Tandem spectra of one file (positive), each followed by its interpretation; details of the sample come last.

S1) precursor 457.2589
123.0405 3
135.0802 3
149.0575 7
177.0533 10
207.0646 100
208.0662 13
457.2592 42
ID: Ion formula probably C27H37O6+. (p = 0.61). Retention time: 341 s.
Annotated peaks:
  457.2592 C27H37O6+ (precursor)
  207.0646 C11H11O4+
  177.0533 C10H9O3+

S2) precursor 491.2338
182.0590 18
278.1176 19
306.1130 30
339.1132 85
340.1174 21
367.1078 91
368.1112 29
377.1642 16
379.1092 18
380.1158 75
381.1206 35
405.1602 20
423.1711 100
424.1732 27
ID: Neutral losses: C5H8 to 423.1711. Retention time: 342 s.

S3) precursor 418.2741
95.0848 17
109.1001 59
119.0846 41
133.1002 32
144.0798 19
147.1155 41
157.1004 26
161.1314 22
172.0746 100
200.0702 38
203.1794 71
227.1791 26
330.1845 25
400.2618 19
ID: Neutral losses: H2O to 400.2618. Tentative formulas, best first: C28H36NO2+ (score 0.89, explains 100%). Assuming C28H36NO2+: peaks explained: 400.2618 C28H34NO+, 330.1845 C23H24NO+, 227.1791 C17H23+, 203.1794 C15H23+, 200.0702 C12H10NO2+, 172.0746 C11H10NO+, 161.1314 C12H17+, 157.1004 C12H13+, 147.1155 C11H15+, 144.0798 C10H10N+, 133.1002 C10H13+, 119.0846 C9H11+, 109.1001 C8H13+, 95.0848 C7H11+. Retention time: 345 s.

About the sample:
Organism or sample type: Aspergillus terreus
Instrument: impact HD
Preparation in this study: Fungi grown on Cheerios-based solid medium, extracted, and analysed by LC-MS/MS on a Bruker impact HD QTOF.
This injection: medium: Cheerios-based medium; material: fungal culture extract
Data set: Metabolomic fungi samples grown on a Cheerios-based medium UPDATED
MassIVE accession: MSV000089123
